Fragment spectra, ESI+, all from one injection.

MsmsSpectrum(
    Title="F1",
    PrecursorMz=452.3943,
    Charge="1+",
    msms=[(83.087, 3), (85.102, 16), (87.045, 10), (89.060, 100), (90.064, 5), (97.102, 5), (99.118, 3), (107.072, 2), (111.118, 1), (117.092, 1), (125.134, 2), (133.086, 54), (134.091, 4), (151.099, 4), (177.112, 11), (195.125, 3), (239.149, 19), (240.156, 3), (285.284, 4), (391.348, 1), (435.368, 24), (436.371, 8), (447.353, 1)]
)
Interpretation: [M+NH4]+ of C24H50O6; a weak lead is CCCCCCCCCCCCCCOCCOCCOCCOCCOCCO or something close to it. Likely class: Organooxygen compounds. (p = 0.55). It comes off at 6.2 min.
Assigned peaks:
- 85.102 C6H13+
- 87.045 C4H7O2+
- 97.102 C7H13+
- 239.149 C10H23O6+
- 435.368 C24H51O6+
Ranked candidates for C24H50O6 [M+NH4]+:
- CCCCCCCCCCCCCCOCCOCCOCCOCCOCCO, p=0.55
- none of these, p=0.45

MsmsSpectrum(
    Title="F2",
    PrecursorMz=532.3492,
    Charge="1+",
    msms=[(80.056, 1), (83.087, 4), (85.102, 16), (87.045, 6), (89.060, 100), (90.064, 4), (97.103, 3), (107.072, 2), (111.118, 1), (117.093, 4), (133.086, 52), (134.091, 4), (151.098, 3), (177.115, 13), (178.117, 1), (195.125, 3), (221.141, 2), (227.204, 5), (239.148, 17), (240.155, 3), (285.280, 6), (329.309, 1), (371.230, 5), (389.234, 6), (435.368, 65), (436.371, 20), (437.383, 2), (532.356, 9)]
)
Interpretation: [M+NH4]+ of C24H50O9S; a weak lead is CCCCCCCCCCCCCCOCCOCCOCCOCCOCCOS(=O)(=O)O or something close to it. (p = 0.59). It comes off at 6.2 min.
Assigned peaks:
- 85.102 C6H13+
- 87.045 C4H7O2+
- 89.060 C4H9O2+
- 133.086 C6H13O3+
- 177.115 C11H15NO+•
- 239.148 C10H23O6+
- 285.280 C18H37O2+
- 435.368 C24H51O6+
- 532.356 precursor
Ranked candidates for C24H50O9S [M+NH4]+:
- CCCCCCCCCCCCCCOCCOCCOCCOCCOCCOS(=O)(=O)O, p=0.59
- none of these, p=0.41

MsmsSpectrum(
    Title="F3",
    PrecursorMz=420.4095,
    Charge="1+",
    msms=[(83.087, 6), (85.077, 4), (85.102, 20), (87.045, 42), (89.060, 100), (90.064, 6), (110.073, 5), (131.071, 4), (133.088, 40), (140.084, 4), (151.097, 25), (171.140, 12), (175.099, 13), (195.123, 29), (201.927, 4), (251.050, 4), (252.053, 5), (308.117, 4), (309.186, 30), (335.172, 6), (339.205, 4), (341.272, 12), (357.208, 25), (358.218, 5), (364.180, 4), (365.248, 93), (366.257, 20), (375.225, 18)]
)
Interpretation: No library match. No confident formula. Low-mass fragments fit 89.060 C4H9O2+, 87.045 C4H7O2+. It comes off at 6.5 min.

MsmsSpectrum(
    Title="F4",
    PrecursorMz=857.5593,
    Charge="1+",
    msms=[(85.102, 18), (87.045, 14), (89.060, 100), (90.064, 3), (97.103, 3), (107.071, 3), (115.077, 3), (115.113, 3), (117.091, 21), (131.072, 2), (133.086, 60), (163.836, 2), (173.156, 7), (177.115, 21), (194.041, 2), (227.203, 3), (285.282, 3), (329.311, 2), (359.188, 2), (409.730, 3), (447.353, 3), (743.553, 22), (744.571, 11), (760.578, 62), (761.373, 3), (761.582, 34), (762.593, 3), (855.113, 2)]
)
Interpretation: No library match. No confident formula. Low-mass fragments fit 133.086 C6H13O3+, 117.091 C6H13O2+, 89.060 C4H9O2+, 87.045 C4H7O2+, 85.102 C6H13+. It comes off at 6.2 min.

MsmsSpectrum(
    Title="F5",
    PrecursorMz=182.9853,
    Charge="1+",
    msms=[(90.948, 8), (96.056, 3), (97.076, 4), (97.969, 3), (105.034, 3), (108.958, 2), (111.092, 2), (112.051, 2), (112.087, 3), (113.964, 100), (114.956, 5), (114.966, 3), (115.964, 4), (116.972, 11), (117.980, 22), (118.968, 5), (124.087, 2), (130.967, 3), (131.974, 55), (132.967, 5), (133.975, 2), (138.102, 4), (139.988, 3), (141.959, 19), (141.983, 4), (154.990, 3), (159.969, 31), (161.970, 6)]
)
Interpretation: Reads as inorganic or metal-containing ion. (p = 0.80). It comes off at 6.4 min.

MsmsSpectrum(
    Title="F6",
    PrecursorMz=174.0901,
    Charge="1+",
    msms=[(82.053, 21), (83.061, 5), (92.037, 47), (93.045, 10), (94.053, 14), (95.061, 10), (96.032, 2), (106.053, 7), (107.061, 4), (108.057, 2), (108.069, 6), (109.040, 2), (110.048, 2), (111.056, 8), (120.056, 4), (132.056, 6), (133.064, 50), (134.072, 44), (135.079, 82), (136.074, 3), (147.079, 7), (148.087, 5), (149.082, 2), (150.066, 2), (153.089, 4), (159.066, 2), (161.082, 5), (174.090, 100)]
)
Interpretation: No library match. No confident formula. Low-mass fragments fit 161.082 C8H9N4+, 132.056 C7H6N3+, 120.056 C6H6N3+. It comes off at 6.6 min.

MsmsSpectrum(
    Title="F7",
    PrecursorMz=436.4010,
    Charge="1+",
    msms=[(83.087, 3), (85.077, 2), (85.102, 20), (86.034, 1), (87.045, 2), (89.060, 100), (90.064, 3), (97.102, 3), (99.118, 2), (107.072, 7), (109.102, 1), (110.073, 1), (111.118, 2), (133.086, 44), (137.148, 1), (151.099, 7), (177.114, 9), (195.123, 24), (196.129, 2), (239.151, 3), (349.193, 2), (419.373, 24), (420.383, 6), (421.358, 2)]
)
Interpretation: Likely 2-[2-[2-(2-hexadecoxyethoxy)ethoxy]ethoxy]ethanol, CCCCCCCCCCCCCCCCOCCOCCOCCOCCO or a close isomer (C24H50O5, [M+NH4]+). (p = 0.72). It comes off at 6.5 min.
Assigned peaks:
- 85.102 C6H13+
- 195.123 C8H19O5+
- 419.373 C24H51O5+
Ranked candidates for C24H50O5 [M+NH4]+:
- 2-[2-[2-(2-hexadecoxyethoxy)ethoxy]ethoxy]ethanol, CCCCCCCCCCCCCCCCOCCOCCOCCOCCO, p=0.72
- none of these, p=0.28

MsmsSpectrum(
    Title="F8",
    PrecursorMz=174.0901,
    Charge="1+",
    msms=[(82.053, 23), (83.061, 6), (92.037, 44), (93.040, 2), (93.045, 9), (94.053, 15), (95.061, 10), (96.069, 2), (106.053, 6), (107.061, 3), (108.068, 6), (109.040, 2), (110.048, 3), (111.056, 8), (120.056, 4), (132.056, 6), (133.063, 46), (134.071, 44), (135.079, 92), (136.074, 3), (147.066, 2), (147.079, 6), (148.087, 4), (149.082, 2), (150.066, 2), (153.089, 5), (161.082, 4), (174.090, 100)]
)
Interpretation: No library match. No confident formula. Low-mass fragments fit 134.071 C7H8N3+, 132.056 C7H6N3+. It comes off at 6.5 min.

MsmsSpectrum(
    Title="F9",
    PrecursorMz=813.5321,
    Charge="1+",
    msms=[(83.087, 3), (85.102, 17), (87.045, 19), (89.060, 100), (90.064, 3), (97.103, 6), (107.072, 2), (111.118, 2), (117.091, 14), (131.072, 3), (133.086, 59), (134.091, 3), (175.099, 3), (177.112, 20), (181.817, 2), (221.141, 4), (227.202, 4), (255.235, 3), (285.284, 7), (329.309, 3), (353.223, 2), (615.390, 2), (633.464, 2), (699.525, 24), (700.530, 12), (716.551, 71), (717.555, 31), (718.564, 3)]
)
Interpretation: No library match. No confident formula. Low-mass fragments fit 133.086 C6H13O3+, 117.091 C6H13O2+, 89.060 C4H9O2+, 85.102 C6H13+. It comes off at 6.2 min.

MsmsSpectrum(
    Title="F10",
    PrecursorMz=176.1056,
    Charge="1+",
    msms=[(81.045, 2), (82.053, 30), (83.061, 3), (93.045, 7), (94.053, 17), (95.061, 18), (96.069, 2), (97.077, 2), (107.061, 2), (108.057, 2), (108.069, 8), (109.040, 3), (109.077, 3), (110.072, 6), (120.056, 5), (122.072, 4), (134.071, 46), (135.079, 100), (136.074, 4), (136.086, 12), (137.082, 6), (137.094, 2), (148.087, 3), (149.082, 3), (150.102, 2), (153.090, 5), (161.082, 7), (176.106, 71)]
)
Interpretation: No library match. No confident formula. Low-mass fragments fit 161.082 C8H9N4+, 137.082 C6H9N4+, 134.071 C7H8N3+. It comes off at 6.3 min.

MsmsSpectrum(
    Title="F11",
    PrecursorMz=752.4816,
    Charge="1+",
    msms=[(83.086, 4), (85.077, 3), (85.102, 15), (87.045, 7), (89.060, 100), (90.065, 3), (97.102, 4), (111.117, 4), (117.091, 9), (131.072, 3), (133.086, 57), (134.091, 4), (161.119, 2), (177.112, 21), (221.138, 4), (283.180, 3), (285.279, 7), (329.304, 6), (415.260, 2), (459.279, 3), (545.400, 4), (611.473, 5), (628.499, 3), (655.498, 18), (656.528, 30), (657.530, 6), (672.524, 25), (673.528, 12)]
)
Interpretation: [M+NH4]+ of C34H70O14S; a weak lead is CCCCCCCCCCCCCCOCCOCCOCCOCCOCCOCCOCCOCCOCCOCCOS(=O)(=O)O or something close to it. (p = 0.55). It comes off at 6.2 min.
Assigned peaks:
- 83.086 C6H11+
- 85.102 C6H13+
- 87.045 C4H7O2+
- 89.060 C4H9O2+
- 97.102 C7H13+
- 117.091 C6H13O2+
- 133.086 C6H13O3+
- 177.112 C8H17O4+
- 221.138 C10H21O5+
- 285.279 C18H37O2+
- 329.304 C20H41O3+
- 611.473 C32H67O10+
- 655.498 C34H71O11+
Ranked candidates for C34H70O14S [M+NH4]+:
- CCCCCCCCCCCCCCOCCOCCOCCOCCOCCOCCOCCOCCOCCOCCOS(=O)(=O)O, p=0.55
- none of these, p=0.45

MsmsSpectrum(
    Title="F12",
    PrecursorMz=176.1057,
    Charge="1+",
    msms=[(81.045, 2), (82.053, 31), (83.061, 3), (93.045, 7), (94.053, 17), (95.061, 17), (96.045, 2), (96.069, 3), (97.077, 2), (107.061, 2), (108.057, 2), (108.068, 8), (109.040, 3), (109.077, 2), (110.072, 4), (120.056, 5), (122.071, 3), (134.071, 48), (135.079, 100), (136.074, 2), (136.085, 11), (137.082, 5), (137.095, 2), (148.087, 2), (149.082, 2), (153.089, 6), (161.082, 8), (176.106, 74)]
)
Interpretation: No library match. No confident formula. Low-mass fragments fit 134.071 C7H8N3+, 120.056 C6H6N3+. It comes off at 6.4 min.

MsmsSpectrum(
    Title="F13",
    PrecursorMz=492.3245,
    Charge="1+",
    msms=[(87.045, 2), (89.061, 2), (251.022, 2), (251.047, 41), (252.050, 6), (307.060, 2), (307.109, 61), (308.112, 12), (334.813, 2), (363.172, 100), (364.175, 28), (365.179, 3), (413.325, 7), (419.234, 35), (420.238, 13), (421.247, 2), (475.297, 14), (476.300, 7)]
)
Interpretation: [M+NH4]+ of C28H43O4P; best candidate, uncertain: bis(2,4-ditert-butylphenyl) hydrogen phosphate, CC(C)(C)c1ccc(OP(=O)(O)Oc2ccc(C(C)(C)C)cc2C(C)(C)C)c(C(C)(C)C)c1. (p = 0.63). It comes off at 6.5 min.
Assigned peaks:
- 251.047 C12H12O4P+
- 307.109 C16H20O4P+
- 363.172 C20H28O4P+
- 419.234 C24H36O4P+
- 475.297 C28H44O4P+
Ranked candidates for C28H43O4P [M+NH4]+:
- bis(2,4-ditert-butylphenyl) hydrogen phosphate, CC(C)(C)c1ccc(OP(=O)(O)Oc2ccc(C(C)(C)C)cc2C(C)(C)C)c(C(C)(C)C)c1, p=0.63
- bis(2,6-ditert-butylphenyl) hydrogen phosphate, CC(C)(C)c1cccc(C(C)(C)C)c1OP(=O)(O)Oc1c(C(C)(C)C)cccc1C(C)(C)C, p=0.04
- bis(3,5-ditert-butylphenyl) hydrogen phosphate, CC(C)(C)c1cc(OP(=O)(O)Oc2cc(C(C)(C)C)cc(C(C)(C)C)c2)cc(C(C)(C)C)c1, p=0.03
- none of these, p=0.30

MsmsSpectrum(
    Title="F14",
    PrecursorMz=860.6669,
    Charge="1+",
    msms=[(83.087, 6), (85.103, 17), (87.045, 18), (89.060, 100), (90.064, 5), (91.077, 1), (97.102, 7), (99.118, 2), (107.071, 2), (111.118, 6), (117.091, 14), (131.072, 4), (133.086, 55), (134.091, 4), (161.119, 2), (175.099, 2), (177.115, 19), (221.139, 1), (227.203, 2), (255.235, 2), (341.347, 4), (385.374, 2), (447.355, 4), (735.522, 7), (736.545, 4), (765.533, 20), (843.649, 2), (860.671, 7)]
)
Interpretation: [M+NH4]+ of C44H90O14; a weak lead is CCCCCCCCCCCCCCCCCCOCCOCCOCCOCCOCCOCCOCCOCCOCCOCCOCCOCCOCCO or something close to it. Likely class: Organooxygen compounds. (p = 0.58). It comes off at 6.3 min.
Assigned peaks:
- 87.045 C4H7O2+
- 89.060 C4H9O2+
- 97.102 C7H13+
- 117.091 C6H13O2+
- 133.086 C6H13O3+
- 177.115 C11H15NO+•
- 860.671 precursor
Ranked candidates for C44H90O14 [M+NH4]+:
- CCCCCCCCCCCCCCCCCCOCCOCCOCCOCCOCCOCCOCCOCCOCCOCCOCCOCCOCCO, p=0.58
- none of these, p=0.42

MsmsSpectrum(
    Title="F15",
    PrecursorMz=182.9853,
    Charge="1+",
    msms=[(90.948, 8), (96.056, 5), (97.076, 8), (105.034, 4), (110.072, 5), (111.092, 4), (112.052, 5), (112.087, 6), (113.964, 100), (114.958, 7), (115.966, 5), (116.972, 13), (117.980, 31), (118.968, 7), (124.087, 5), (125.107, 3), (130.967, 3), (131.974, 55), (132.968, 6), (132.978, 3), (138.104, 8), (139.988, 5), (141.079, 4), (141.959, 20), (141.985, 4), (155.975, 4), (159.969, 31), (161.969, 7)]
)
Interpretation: Reads as inorganic or metal-containing ion. (p = 0.80). It comes off at 6.5 min.

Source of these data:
Listed for the study as a whole: Homo sapiens, environmental samples
Instrument: Orbitrap (Q-Exactive)
Preparation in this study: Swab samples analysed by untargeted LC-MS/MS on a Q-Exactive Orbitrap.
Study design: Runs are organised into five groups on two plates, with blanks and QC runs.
Material: swab
